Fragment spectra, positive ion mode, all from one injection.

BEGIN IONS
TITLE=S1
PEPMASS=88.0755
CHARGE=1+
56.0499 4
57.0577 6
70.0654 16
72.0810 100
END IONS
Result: C4H10NO+; most likely C4H9NO as [M+H]+. No structure assigned. It comes off at 1125 s. CE 53.

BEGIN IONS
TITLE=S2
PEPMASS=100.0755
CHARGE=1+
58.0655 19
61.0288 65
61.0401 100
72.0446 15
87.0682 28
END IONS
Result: Ion formula C5H10NO+; adduct and structure open. Much of the strong signal is not assigned to this ion. It comes off at 1126 s. CE 53.

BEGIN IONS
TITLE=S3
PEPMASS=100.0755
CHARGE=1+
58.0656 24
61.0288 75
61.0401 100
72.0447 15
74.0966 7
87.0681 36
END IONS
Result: Ion formula C5H10NO+; adduct and structure open. Much of the strong signal is not assigned to this ion. It comes off at 1140 s. CE 53.

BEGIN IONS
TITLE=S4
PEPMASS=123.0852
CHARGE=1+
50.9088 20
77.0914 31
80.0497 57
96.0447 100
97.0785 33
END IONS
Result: No confident formula. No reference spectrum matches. It comes off at 1143 s. CE 53.

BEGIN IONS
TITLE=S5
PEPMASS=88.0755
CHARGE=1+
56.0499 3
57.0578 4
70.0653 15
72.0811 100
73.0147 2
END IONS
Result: Ion formula C4H10NO+; adduct and structure open. It comes off at 1149 s. CE 53.

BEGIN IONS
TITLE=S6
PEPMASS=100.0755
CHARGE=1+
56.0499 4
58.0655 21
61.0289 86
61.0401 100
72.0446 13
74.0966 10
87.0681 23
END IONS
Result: Ion formula C5H10NO+; adduct and structure open. May be an in-source fragment. Much of the strong signal is not assigned to this ion. It comes off at 1149 s. CE 53.

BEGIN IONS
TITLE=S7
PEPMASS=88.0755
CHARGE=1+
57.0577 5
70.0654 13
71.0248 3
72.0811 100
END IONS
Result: C4H10NO+; most likely C4H9NO as [M+H]+. No structure assigned. It comes off at 1162 s. CE 53.

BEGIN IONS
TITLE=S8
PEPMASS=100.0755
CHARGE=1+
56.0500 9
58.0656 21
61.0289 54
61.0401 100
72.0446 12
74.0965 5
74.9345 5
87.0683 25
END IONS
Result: Ion formula C5H10NO+; adduct and structure open. Much of the strong signal is not assigned to this ion. It comes off at 1166 s. CE 53.

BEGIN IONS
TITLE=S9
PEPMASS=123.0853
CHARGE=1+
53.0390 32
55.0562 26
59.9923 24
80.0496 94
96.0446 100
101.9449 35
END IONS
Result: No confident formula. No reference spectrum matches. It comes off at 1169 s. CE 53.

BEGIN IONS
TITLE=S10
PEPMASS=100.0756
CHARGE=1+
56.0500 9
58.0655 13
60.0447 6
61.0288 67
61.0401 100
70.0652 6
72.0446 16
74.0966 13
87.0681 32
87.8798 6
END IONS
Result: Ion formula C5H10NO+; adduct and structure open. Much of the strong signal is not assigned to this ion. It comes off at 1169 s. CE 53.

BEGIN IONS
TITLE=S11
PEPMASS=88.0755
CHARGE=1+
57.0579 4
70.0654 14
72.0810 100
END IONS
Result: C4H10NO+; most likely C4H9NO as [M+H]+. No structure assigned. It comes off at 1172 s. CE 53.

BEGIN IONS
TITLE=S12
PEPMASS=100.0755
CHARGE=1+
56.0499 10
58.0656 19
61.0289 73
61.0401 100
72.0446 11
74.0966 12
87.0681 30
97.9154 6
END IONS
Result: Ion formula C5H10NO+; adduct and structure open. Much of the strong signal is not assigned to this ion. It comes off at 1172 s. CE 53.

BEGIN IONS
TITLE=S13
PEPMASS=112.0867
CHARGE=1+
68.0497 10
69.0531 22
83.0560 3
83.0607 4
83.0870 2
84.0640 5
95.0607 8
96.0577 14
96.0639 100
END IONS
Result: Ion formula C5H10N3+; adduct and structure open. Much of the strong signal is not assigned to this ion. It comes off at 1175 s. CE 53.

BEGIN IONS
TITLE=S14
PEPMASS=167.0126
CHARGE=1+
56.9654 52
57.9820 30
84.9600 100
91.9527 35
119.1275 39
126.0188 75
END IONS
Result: Reads as inorganic or metal-containing ion. (p = 0.80). It comes off at 1181 s. CE 53.

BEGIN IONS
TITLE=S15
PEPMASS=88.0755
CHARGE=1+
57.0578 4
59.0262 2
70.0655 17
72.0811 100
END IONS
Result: C4H10NO+; most likely C4H9NO as [M+H]+. No structure assigned. It comes off at 1185 s. CE 53.

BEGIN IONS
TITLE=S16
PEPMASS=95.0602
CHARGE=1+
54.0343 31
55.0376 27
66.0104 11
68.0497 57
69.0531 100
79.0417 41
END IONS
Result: Ion formula C5H7N2+; adduct and structure open. Much of the strong signal is not assigned to this ion. It comes off at 1185 s. CE 53.

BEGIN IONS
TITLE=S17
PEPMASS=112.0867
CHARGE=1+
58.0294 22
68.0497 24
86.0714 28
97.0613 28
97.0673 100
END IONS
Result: Tentative composition C5H10N3+. May be an in-source fragment. Much of the strong signal is not assigned to this ion. It comes off at 1188 s. CE 53.

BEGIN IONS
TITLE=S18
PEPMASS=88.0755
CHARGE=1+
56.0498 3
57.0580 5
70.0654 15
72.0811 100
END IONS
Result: C4H10NO+; most likely C4H9NO as [M+H]+. No structure assigned. It comes off at 1195 s. CE 53.

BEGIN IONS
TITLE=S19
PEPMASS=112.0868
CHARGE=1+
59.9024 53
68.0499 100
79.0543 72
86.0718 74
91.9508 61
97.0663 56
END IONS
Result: Ion formula C5H10N3+; adduct and structure open. Much of the strong signal is not assigned to this ion. It comes off at 1195 s. CE 53.

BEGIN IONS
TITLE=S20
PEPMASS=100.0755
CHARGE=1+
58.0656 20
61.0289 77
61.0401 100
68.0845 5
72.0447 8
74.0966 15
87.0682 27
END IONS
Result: Ion formula C5H10NO+; adduct and structure open. This scan alone may not settle the call. Much of the strong signal is not assigned to this ion. It comes off at 1195 s. CE 53.

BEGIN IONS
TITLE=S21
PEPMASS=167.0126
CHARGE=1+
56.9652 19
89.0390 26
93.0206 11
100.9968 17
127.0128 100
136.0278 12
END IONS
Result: Likely calcium adduct ion: CaC5H7N2O2+. This scan alone may not settle the call. (p = 0.74). It comes off at 1198 s. CE 53.

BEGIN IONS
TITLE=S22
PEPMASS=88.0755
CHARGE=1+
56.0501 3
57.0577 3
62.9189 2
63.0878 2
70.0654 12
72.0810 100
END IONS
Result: C4H10NO+; most likely C4H9NO as [M+H]+. No structure assigned. It comes off at 1208 s. CE 53.

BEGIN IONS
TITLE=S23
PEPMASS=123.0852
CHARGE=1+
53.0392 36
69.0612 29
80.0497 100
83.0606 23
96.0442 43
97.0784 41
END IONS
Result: No confident formula. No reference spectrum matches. It comes off at 1208 s. CE 53.

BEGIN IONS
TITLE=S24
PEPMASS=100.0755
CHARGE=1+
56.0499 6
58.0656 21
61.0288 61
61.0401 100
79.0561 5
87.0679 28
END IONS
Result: Ion formula C5H10NO+; adduct and structure open. Much of the strong signal is not assigned to this ion. It comes off at 1209 s. CE 53.

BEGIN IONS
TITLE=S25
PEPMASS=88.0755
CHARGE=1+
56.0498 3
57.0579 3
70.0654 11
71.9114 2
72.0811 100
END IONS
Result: C4H10NO+; most likely C4H9NO as [M+H]+. No structure assigned. It comes off at 1218 s. CE 53.

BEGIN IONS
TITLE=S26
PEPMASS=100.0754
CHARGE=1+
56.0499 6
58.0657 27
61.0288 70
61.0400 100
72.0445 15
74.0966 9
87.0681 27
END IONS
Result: Ion formula C5H10NO+; adduct and structure open. Much of the strong signal is not assigned to this ion. It comes off at 1218 s. CE 53.

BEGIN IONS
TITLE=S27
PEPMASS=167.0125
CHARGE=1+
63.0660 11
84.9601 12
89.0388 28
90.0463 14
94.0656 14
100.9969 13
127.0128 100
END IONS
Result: Likely calcium adduct ion: CaC5H7N2O2+. This scan alone may not settle the call. (p = 0.74). It comes off at 1221 s. CE 53.

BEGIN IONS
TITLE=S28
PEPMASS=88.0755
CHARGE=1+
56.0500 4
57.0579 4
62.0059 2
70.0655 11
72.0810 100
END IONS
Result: C4H10NO+; most likely C4H9NO as [M+H]+. No structure assigned. It comes off at 1231 s. CE 53.

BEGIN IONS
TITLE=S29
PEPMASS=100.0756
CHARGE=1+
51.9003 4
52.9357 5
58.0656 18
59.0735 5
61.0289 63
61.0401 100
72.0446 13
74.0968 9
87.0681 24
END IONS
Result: Ion formula C5H10NO+; adduct and structure open. Much of the strong signal is not assigned to this ion. It comes off at 1241 s. CE 53.

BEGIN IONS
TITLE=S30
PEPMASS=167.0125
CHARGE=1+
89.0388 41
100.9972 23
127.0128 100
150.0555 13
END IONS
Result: Reads as inorganic or metal-containing ion. This scan alone may not settle the call. (p = 0.78). It comes off at 1245 s. CE 53.

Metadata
Species: Rattus norvegicus
Mass spectrometer: Thermo Q Exactive Orbitrap
Time: 3 weeks treatment
Treatment: vehicle (saline)
Material: serum
Health: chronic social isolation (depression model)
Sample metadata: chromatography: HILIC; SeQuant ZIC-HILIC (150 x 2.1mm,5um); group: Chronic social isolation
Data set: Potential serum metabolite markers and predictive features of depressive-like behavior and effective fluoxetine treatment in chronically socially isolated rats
